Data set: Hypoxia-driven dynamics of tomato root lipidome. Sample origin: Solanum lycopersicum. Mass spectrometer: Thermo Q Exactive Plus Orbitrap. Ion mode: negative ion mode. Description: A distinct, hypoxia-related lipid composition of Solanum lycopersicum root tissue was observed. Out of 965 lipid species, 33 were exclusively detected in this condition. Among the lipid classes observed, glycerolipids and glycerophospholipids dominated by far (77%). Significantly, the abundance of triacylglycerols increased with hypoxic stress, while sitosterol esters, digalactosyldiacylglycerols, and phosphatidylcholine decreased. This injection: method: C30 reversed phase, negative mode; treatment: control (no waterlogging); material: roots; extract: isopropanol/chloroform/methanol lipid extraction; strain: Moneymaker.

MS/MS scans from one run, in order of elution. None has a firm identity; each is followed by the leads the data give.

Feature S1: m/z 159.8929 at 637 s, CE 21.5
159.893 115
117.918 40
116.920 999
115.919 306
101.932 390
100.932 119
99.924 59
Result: Reads as inorganic or metal-containing ion. The spectrum may be mixed.

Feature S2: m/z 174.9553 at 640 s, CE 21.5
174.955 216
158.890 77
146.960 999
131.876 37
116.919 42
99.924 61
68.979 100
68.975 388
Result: Reads as inorganic or metal-containing ion. This scan alone may not settle the call.

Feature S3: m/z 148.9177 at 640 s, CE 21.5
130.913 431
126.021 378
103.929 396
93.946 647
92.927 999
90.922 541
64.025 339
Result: Reads as inorganic or metal-containing ion.

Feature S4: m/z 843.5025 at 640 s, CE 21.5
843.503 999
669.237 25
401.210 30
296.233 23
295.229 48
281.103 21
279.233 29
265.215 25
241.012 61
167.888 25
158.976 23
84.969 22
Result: A weak lead: PI 35:4, C44H77O13P, [M-H]-.

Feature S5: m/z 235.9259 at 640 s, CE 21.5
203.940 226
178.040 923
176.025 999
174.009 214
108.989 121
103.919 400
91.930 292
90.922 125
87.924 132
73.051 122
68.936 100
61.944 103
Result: Reads as inorganic or metal-containing ion.

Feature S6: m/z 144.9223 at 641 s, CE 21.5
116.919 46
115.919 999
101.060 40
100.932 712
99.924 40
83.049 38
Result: Reads as inorganic or metal-containing ion.

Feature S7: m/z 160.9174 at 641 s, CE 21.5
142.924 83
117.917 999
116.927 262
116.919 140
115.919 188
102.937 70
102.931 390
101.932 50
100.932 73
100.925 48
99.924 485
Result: Reads as inorganic or metal-containing ion. The spectrum may be mixed.

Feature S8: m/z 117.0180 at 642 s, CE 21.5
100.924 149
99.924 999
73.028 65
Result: Reads as inorganic or metal-containing ion. The spectrum may be mixed.

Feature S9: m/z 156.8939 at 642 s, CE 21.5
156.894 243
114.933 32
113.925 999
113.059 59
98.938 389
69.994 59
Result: Reads as inorganic or metal-containing ion. The spectrum may be mixed.

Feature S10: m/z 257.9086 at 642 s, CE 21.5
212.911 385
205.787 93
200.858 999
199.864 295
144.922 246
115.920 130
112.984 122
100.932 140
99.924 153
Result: Reads as inorganic or metal-containing ion.

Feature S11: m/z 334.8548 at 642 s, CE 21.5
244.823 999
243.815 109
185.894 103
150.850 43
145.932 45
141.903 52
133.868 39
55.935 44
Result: Reads as inorganic or metal-containing ion.

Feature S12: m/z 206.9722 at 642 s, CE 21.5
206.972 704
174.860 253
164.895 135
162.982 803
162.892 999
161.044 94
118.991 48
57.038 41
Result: Reads as inorganic or metal-containing ion. The spectrum may be mixed.

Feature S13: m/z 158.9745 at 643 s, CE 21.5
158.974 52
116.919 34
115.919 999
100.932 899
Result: Reads as inorganic or metal-containing ion.

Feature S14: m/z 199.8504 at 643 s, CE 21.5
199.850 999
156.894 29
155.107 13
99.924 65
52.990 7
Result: Reads as inorganic or metal-containing ion.

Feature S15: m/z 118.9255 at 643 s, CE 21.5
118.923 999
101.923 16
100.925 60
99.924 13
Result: Reads as inorganic or metal-containing ion.

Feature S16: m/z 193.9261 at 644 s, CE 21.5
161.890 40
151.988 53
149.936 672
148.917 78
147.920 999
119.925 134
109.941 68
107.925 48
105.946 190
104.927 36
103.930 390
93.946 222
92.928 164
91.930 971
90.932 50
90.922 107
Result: Reads as inorganic or metal-containing ion.

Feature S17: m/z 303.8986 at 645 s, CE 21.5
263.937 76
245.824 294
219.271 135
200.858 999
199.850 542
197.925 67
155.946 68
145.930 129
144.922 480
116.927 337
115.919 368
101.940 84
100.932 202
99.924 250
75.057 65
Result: Reads as inorganic or metal-containing ion.

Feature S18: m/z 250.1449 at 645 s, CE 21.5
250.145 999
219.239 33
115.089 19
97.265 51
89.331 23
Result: Reads as inorganic or metal-containing ion. This scan alone may not settle the call.

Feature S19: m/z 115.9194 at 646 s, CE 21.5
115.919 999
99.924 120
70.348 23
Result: Reads as inorganic or metal-containing ion. This scan alone may not settle the call.

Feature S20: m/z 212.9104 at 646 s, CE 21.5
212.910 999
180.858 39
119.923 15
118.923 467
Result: Reads as inorganic or metal-containing ion.

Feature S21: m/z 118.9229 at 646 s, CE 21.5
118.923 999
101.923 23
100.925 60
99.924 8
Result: Reads as inorganic or metal-containing ion.

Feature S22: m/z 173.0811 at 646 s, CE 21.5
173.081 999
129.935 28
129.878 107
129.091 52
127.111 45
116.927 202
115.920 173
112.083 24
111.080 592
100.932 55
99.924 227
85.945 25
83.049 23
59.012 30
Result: Reads as inorganic or metal-containing ion. This scan alone may not settle the call.
